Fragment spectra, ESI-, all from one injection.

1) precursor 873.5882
78.959; I=0.13 O3P-
97.960; I=0.02
223.001; I=0.03
241.012; I=0.32 C6H10O8P-
329.248; I=0.12 C22H33O2-
330.253; I=0.05
333.280; I=0.92 C22H37O2-
334.827; I=0.03
377.246; I=0.69 C19H38O5P-
385.689; I=0.02
414.489; I=0.02
421.173; I=0.02
449.369; I=0.02
539.301; I=0.12 C25H48O10P-
557.311; I=0.04 C25H50O11P-
775.557; I=0.04
869.889; I=0.02
873.590; I=1.00 precursor
A weak lead: PI O-38:3, C47H87O12P, [M-H]-.

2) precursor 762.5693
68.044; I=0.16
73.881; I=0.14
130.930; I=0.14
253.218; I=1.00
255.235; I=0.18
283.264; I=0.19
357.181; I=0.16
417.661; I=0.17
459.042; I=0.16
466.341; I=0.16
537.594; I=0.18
Tentative composition C41H81NO9P-.

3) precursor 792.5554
125.160; I=0.06
255.233; I=0.12 C16H31O2-
269.249; I=0.44 C17H33O2-
279.234; I=0.13 C18H31O2-
281.249; I=0.58 C18H33O2-
305.249; I=0.12 C20H33O2-
331.265; I=1.00 C22H35O2-
427.376; I=0.07
736.865; I=0.08
792.559; I=0.08 precursor
Tentative composition C43H80NNaO8P-. Another ion of the same compound would help confirm this.

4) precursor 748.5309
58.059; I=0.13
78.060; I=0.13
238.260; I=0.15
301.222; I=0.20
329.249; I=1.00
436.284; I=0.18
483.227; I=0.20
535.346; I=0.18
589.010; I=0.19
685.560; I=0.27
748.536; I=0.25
Ion C43H75NO7P-, likely [M-H]- of C43H76NO7P; structure open.

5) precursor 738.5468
291.233; I=0.71 C19H31O2-
305.249; I=1.00 C20H33O2-
400.141; I=0.05
450.300; I=0.09 C22H45NO6P-
738.544; I=0.16 precursor
Ion C42H77NO7P-, likely [M-H]- of C42H78NO7P; structure open. Class: Glycerophospholipids.

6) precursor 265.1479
70.964; I=0.01
96.960; I=0.26 HO4S-
191.928; I=0.01
265.148; I=1.00 precursor
Tentative composition C12H25O4S-.
Candidates for C12H26O4S [M-H]-, with the chance of each: Dodecyl sulfate, CCCCCCCCCCCCOS(=O)(=O)O, p=0.30 | not listed, p=0.70

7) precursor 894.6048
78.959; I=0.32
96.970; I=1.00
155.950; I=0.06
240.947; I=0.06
Tentative composition C47H90ClNO10P-. Another ion of the same compound would help confirm this.

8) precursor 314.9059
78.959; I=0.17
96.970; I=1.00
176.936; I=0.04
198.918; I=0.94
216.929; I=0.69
Reads as inorganic or metal-containing ion.

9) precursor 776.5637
58.022; I=0.12
77.971; I=0.15
96.891; I=0.14
146.843; I=0.19
164.876; I=0.15
188.122; I=0.15
192.135; I=0.13
315.122; I=0.20
329.248; I=1.00 C22H33O2-
512.378; I=0.18
538.485; I=0.19 C33H64NO4-
538.569; I=0.17
Tentative composition C45H79NO7P-.

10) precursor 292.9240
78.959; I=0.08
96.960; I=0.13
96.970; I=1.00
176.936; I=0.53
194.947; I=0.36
Reads as inorganic or metal-containing ion.

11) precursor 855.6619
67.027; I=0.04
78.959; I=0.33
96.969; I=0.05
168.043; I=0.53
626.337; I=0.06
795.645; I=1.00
Composition C48H92N2O8P-; not identified further.

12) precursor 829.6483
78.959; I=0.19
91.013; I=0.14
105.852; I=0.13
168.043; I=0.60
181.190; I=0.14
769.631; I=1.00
Composition C46H90N2O8P-; not identified further.

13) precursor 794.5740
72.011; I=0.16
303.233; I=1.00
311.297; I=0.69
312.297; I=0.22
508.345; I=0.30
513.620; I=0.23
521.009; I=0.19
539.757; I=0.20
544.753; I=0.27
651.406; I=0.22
Ion C45H81NO8P-, likely [M-H]- of C45H82NO8P; structure open.

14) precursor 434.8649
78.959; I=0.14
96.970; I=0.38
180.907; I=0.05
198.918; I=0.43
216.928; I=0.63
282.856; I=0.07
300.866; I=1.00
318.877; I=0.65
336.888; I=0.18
Reads as inorganic or metal-containing ion.

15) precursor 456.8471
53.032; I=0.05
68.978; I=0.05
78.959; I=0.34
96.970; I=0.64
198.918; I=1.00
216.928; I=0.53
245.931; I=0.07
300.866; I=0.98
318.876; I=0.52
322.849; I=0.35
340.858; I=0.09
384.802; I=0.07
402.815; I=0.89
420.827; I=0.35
Reads as inorganic or metal-containing ion.

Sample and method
Organism or sample type: Homo sapiens
Mass spectrometer: Thermo Q Exactive Orbitrap
This injection: material: LNCaP AI cells; method: negative polarity, reversed-phase C18; extract: butanol-methanol (1:1); strain: LNCaP AI; chromatography: Reversed phase; Acquity CSH C18 (100 x 2.1mm, 1.7um)
Project: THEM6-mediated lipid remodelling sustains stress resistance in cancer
